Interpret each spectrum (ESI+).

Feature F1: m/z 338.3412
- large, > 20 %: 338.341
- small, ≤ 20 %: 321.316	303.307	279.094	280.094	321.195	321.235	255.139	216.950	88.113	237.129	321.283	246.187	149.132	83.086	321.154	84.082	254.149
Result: Best ion formula, uncertain: C22H44NO+. Retention time: 18.0 min.

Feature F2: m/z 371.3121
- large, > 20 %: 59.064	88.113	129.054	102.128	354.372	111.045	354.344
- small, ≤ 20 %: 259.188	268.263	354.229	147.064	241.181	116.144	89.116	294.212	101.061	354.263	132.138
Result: Small ions: 132.138 C7H18NO+, 116.144 C7H18N+, 111.045 C6H7O2+, 102.128 C6H16N+, 101.061 C5H9O2+, 88.113 C5H14N+. Retention time: 16.8 min.

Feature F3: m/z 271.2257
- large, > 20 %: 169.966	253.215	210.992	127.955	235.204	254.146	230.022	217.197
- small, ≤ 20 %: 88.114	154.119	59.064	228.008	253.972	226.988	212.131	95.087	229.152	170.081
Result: Mass differences fit H2O to 253.215, 2 H2O to 235.204. Retention time: 16.1 min.

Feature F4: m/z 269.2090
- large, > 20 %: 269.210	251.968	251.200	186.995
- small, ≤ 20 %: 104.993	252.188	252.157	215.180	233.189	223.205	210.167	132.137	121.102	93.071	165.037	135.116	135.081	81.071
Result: Mass differences fit H2O to 251.200. Retention time: 17.1 min.

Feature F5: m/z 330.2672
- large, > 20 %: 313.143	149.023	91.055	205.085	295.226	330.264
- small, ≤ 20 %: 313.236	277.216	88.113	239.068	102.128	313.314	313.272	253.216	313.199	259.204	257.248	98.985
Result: Small ions: 91.055 C7H7+, 88.113 C5H14N+. Possible markers: 91.055 (benzyl or tropylium). Retention time: 15.6 min.

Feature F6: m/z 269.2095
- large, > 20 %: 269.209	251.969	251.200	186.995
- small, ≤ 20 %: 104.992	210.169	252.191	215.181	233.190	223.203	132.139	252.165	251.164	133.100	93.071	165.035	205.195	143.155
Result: Mass differences fit H2O to 251.200. Small ions: 132.139 C7H18NO+. Retention time: 17.4 min.

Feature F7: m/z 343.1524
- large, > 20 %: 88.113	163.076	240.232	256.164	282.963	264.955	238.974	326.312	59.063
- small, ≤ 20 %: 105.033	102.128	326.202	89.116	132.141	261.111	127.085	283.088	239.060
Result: Small ions: 102.128 C6H16N+, 88.113 C5H14N+. Retention time: 14.4 min.

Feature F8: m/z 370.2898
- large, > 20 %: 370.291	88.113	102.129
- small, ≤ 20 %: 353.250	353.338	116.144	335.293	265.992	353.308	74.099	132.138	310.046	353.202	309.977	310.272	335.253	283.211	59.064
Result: Small ions: 132.138 C7H18NO+, 116.144 C7H18N+, 102.129 C6H16N+, 88.113 C5H14N+. Retention time: 16.3 min.

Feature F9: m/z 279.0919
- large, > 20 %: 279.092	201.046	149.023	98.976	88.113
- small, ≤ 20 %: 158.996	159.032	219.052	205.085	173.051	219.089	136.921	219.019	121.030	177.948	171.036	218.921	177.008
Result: Triphenylphosphine oxide, O=P(c1ccccc1)(c1ccccc1)c1ccccc1 or a close isomer (C18H15OP, [M+H]+). Retention time: 17.9 min.

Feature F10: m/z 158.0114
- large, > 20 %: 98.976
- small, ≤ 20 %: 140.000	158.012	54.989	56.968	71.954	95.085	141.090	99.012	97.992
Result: Reads as inorganic or metal-containing ion. (p = 0.80). Retention time: 18.0 min.

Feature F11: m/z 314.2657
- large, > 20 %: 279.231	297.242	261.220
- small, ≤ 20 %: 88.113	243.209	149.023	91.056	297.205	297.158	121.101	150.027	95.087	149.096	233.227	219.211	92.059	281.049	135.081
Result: Ranked ion formulas (unconfirmed): C18H36NO3+ (71% of fragment height). If C18H36NO3+: fragment formulas: 297.242 C18H33O3+, 279.231 C18H31O2+, 261.220 C18H29O+, 243.209 C18H27+, 233.227 C17H29+, 219.211 C16H27+, 149.096 C10H13O+, 135.081 C9H11O+, 121.101 C9H13+, 95.087 C7H11+. Retention time: 15.8 min.

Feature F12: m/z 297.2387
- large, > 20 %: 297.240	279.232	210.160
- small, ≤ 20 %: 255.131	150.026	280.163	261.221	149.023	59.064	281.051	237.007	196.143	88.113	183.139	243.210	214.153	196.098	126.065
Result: No confident match or formula. Retention time: 16.4 min.

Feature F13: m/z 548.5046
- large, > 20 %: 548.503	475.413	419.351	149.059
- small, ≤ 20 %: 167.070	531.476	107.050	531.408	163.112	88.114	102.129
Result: Likely Irganox 1076, CCCCCCCCCCCCCCCCCCOC(=O)CCc1cc(C(C)(C)C)c(O)c(C(C)(C)C)c1 or a close isomer (C35H62O3, [M+NH4]+). Class: Fatty Acyls. (p = 0.90). Retention time: 14.6 min.
Peaks:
107.050 = C7H7O+
149.059 = C9H9O2+
163.112 = C11H15O+
167.070 = C9H11O3+
419.351 = C27H47O3+
475.413 = C31H55O3+
531.476 = C35H63O3+
548.503 = precursor
Structure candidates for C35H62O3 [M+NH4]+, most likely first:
Irganox 1076, CCCCCCCCCCCCCCCCCCOC(=O)CCc1cc(C(C)(C)C)c(O)c(C(C)(C)C)c1 41%
not listed 59%

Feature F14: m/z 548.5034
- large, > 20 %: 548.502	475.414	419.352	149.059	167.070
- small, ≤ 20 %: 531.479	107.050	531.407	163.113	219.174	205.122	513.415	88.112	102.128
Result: Likely Irganox 1076, CCCCCCCCCCCCCCCCCCOC(=O)CCc1cc(C(C)(C)C)c(O)c(C(C)(C)C)c1 or a close isomer (C35H62O3, [M+NH4]+). Class: Fatty Acyls. (p = 0.87). Retention time: 15.9 min.
Peaks:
107.050 = C7H7O+
149.059 = C9H9O2+
167.070 = C9H11O3+
419.352 = C27H47O3+
475.414 = C31H55O3+
531.479 = C35H63O3+
548.502 = precursor
Structure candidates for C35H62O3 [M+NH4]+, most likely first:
Irganox 1076, CCCCCCCCCCCCCCCCCCOC(=O)CCc1cc(C(C)(C)C)c(O)c(C(C)(C)C)c1 39%
octadecyl 3-(2,3-ditert-butyl-4-hydroxyphenyl)propanoate, CCCCCCCCCCCCCCCCCCOC(=O)CCc1ccc(O)c(C(C)(C)C)c1C(C)(C)C 3%
not listed 58%

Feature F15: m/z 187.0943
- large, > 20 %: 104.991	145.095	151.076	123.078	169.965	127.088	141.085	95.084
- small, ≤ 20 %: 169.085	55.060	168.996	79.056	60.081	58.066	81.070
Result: Best ion formula, uncertain: C9H15O4+. The call may need more than this one scan. Retention time: 17.9 min.

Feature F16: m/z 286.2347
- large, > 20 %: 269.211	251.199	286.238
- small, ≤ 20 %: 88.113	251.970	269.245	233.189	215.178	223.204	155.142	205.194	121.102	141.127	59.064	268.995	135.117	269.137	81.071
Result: Mass differences fit H2O + NH3 to 251.199. Ranked ion formulas (unconfirmed): C16H32NO3+ (64% of fragment height). If right, neutral C16H31NO3, [M+H]+. If C16H32NO3+: assigned ions: 269.211 C16H29O3+, 251.199 C16H27O2+, 233.189 C16H25O+, 223.204 C15H27O+, 215.178 C16H23+, 205.194 C15H25+, 155.142 C10H19O+, 141.127 C9H17O+, 121.102 C9H13+. Retention time: 15.5 min.

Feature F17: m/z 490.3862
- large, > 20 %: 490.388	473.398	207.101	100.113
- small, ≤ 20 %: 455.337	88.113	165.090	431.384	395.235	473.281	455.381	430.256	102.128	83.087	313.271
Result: Best ion formula, uncertain: C30H52NO4+. Retention time: 14.2 min.

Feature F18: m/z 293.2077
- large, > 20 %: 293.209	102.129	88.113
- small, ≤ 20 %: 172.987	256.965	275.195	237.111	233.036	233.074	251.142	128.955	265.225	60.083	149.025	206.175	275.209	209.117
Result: Best ion formula, uncertain: C16H30NaO3+. This ion alone may not settle the call. Retention time: 15.4 min.

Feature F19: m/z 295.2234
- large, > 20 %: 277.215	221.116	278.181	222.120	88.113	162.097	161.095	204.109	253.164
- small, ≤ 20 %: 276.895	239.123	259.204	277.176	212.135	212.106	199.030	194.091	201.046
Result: Mass differences fit H2O to 277.215, 2 H2O to 259.204. Small ions: 88.113 C5H14N+. Retention time: 17.2 min.

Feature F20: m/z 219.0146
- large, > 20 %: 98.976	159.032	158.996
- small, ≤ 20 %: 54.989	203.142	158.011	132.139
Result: Reads as calcium adduct ion (CaC4H9N3O5+). (p = 0.62). Retention time: 17.6 min.

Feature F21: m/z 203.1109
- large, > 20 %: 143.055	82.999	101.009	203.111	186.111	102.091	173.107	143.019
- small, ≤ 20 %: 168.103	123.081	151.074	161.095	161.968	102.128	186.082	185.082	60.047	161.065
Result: Not annotated. Retention time: 17.8 min.

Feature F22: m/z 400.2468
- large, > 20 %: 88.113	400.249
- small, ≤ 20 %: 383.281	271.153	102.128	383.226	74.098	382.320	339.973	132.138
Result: Small ions: 88.113 C5H14N+. Ranked ion formulas (unconfirmed): C24H34NO4+ (46% of fragment height). Retention time: 16.9 min.

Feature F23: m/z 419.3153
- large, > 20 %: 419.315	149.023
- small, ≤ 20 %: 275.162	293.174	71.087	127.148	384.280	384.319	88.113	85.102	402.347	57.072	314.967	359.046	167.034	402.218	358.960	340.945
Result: Mass differences fit H2O + NH3 to 384.280. Small ions: 127.148 C9H19+, 88.113 C5H14N+, 85.102 C6H13+. Ranked ion formulas (unconfirmed): C26H43O4+ (36% of fragment height). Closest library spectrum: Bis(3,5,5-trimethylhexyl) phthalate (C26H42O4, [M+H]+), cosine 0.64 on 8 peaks; too weak to name it. Retention time: 14.6 min.

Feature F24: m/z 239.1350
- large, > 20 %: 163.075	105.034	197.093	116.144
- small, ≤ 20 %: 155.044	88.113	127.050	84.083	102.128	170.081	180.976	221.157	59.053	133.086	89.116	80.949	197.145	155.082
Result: No confident match or formula. Retention time: 15.7 min.

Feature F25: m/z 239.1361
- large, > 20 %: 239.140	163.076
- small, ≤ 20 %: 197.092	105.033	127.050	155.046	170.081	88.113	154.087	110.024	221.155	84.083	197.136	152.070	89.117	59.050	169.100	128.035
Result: No annotation. Retention time: 17.8 min.

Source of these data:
Sample origin: Homo sapiens
Study design: Glioblastoma stem-like cells (GSC 8-11) were transduced with lentiviral shRNA against ACADM (two hairpins) or a scrambled control to see how lipid levels change when ACADM is knocked down. Each sample was split into four replicates for lipidomics.
Material: cultured cells
Genotype: ACADM knockdown (shACADM6)
Strain: GSC 8-11
Study: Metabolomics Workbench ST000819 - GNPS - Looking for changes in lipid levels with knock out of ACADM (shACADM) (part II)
